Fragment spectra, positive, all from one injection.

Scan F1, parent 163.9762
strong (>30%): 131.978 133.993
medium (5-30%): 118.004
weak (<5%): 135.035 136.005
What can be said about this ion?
Likely inorganic or metal-containing ion. This scan alone may not settle the call. (p = 0.69). Elutes at 1011 s.

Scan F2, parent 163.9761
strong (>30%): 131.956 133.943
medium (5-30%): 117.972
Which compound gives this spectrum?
Probably not a sample metabolite as such: iron adduct ion, FeC3H8O4+. This scan alone may not settle the call. (p = 0.85). Elutes at 1016 s.

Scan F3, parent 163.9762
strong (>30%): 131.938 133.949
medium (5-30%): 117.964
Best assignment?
Likely inorganic or metal-containing ion. This scan alone may not settle the call. (p = 0.72). Elutes at 1019 s.

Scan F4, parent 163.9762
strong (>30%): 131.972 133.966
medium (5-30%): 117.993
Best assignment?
Likely inorganic or metal-containing ion. This scan alone may not settle the call. (p = 0.70). Elutes at 1012 s.

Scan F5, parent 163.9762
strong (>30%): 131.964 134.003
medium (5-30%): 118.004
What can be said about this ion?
Likely inorganic or metal-containing ion. This scan alone may not settle the call. (p = 0.71). Elutes at 1010 s.

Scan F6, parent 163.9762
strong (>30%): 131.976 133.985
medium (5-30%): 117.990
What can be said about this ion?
Likely inorganic or metal-containing ion. This scan alone may not settle the call. (p = 0.69). Elutes at 1005 s.

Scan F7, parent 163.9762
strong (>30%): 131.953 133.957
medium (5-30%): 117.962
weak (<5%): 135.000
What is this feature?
Likely inorganic or metal-containing ion. This scan alone may not settle the call. (p = 0.73). Elutes at 1015 s.

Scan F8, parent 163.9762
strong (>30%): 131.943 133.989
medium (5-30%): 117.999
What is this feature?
Likely inorganic or metal-containing ion. This scan alone may not settle the call. (p = 0.68). Elutes at 1013 s.

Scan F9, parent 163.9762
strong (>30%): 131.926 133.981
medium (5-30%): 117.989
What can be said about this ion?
Likely inorganic or metal-containing ion. (p = 0.80). Elutes at 1006 s.

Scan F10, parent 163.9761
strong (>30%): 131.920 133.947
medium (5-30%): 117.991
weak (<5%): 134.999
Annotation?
Likely inorganic or metal-containing ion. This scan alone may not settle the call. (p = 0.69). Elutes at 1014 s.

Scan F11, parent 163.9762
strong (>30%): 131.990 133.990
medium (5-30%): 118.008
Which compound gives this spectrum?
Likely inorganic or metal-containing ion. This scan alone may not settle the call. (p = 0.78). Elutes at 1009 s.

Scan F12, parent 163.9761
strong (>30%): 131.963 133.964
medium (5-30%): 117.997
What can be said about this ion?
Likely inorganic or metal-containing ion. This scan alone may not settle the call. (p = 0.69). Elutes at 1007 s.

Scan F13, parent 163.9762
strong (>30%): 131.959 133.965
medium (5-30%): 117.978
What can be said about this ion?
Likely inorganic or metal-containing ion. This scan alone may not settle the call. (p = 0.68). Elutes at 1017 s.

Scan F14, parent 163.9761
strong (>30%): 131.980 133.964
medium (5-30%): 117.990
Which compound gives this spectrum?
Likely inorganic or metal-containing ion. This scan alone may not settle the call. (p = 0.73). Elutes at 1008 s.

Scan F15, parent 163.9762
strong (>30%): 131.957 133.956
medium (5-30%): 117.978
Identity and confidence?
Likely inorganic or metal-containing ion. This scan alone may not settle the call. (p = 0.50). Elutes at 1018 s.

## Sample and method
Species: Homo sapiens
MS platform: LTQ Orbitrap Velos (Thermo Scientific)
Sample: material: maternal plasma
Data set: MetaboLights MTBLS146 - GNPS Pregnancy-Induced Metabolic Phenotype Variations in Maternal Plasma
